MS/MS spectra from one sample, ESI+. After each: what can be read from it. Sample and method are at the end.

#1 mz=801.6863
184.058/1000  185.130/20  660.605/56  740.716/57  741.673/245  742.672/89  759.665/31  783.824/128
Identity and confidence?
Tentative composition C46H94N2O6P+. A better scan would help confirm this. Much of the strong signal is not assigned to this ion. tR 24.1 min.

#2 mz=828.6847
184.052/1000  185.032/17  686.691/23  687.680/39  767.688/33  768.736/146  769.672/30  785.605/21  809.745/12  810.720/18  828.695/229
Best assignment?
Tentatively the lipid PC O-40:2 (C48H94NO7P, [M+H]+). A better scan would help confirm this. tR 24.1 min.

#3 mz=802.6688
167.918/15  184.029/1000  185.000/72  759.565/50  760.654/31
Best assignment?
Tentative composition C46H93NO7P+. A better scan would help confirm this. tR 24.1 min.
Peaks: m/z 184.029 C8H9O3P+•; m/z 185.000 C7H6O4P+

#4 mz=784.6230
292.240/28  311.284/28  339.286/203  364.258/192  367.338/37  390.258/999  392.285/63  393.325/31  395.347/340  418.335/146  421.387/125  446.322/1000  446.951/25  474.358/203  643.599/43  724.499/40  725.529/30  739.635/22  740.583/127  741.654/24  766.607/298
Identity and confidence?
Tentative composition C45H87NO7P+. A better scan would help confirm this. tR 24.1 min.

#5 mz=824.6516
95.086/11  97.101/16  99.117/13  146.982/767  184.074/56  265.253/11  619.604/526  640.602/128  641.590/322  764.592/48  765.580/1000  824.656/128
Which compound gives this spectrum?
Tentative composition C46H92NNaO7P+. tR 24.2 min.
Peaks: m/z 146.982 C2H5NaO4P+; m/z 619.604 C41H79O3+; m/z 640.602 C41H79NNaO2+; m/z 641.590 C43H77O3+; m/z 765.580 C43H83NaO7P+ (C3H9N lost); m/z 824.656 C46H92NNaO7P+ (precursor)

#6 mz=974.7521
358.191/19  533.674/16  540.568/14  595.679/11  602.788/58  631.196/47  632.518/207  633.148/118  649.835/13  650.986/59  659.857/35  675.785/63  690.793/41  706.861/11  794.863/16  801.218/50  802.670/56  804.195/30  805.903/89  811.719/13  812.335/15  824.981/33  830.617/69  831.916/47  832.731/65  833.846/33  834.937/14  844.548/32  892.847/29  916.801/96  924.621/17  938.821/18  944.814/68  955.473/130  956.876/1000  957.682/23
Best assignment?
Tentative composition C54H104NO13+. A better scan would help confirm this. Much of the strong signal is not assigned to this ion. tR 24.2 min.

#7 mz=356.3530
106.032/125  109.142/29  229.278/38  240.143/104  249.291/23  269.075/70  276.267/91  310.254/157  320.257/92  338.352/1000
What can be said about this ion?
The ion is C22H46NO2+. Much of the strong signal is not assigned to this ion. tR 24.2 min.

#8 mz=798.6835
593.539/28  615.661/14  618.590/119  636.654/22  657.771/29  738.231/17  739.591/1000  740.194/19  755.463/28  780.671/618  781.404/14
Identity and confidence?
Tentative composition C47H92NO8+. tR 24.2 min.

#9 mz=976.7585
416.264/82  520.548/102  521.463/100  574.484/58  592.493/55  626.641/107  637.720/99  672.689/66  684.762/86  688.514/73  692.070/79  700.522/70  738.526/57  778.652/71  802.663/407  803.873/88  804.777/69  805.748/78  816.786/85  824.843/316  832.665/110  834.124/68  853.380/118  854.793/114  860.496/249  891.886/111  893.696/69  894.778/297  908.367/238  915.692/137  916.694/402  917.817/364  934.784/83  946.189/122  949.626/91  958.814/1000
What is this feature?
Tentative composition C54H104NO13+. What was isolated is the M+2 isotope of that ion. tR 24.2 min.

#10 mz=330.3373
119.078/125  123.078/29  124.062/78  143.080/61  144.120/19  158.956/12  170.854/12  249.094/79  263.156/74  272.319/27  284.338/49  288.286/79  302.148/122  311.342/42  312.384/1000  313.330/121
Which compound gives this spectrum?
Tentative composition C20H44NO2+. Much of the strong signal is not assigned to this ion. tR 24.3 min.

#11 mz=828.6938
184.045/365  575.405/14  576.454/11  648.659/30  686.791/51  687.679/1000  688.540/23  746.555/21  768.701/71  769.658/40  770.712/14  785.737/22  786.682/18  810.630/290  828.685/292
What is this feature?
Tentative composition C48H94NO9+. A better scan would help confirm this. tR 24.4 min.

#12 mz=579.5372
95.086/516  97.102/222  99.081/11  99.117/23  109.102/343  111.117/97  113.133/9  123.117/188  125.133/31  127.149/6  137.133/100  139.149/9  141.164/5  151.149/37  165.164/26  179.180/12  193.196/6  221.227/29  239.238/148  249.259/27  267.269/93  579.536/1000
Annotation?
Tentative composition C37H71O4+. tR 24.4 min.
Peaks: m/z 95.086 C7H11+; m/z 97.102 C7H13+; m/z 99.117 C7H15+; m/z 109.102 C8H13+; m/z 111.117 C8H15+; m/z 123.117 C9H15+; m/z 125.133 C9H17+; m/z 137.133 C10H17+; m/z 151.149 C11H19+; m/z 165.164 C12H21+; m/z 221.227 C16H29+; m/z 239.238 C16H31O+; m/z 249.259 C18H33+; m/z 267.269 C18H35O+; m/z 579.536 C37H71O4+ (precursor)

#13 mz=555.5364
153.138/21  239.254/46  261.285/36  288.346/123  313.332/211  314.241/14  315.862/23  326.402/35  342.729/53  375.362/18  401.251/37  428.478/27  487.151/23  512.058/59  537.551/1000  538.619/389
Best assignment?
Tentative composition C35H71O4+. This ion alone may not settle the call. Much of the strong signal is not assigned to this ion. tR 24.4 min.

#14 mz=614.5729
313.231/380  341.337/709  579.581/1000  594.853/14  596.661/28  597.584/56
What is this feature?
Tentative composition C37H76NO5+. A better scan would help confirm this. Much of the strong signal is not assigned to this ion. tR 24.4 min.

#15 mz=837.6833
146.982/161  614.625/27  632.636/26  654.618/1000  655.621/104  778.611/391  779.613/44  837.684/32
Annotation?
Probably SM 42:1;O2, C47H95N2O6P, as [M+Na]+. tR 24.4 min.
Peaks: m/z 146.982 C2H5NaO4P+; m/z 654.618 C42H81NNaO2+; m/z 778.611 C44H86NNaO6P+ (C3H9N lost); m/z 837.684 C47H95N2NaO6P+ (precursor)

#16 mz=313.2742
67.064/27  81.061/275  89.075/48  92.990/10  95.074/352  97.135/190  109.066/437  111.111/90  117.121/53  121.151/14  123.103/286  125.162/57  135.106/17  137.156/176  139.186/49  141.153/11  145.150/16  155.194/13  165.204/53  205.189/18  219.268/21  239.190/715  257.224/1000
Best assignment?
The ion is C19H37O3+. A better scan would help confirm this. Much of the strong signal is not assigned to this ion. tR 24.4 min.

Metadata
Source: Homo sapiens
Acquired on: LTQ Orbitrap Velos
Strain: HEK293T
Time: 48 h
Treatment: viral protein ORF3a plasmid
Material: cells
Dataset: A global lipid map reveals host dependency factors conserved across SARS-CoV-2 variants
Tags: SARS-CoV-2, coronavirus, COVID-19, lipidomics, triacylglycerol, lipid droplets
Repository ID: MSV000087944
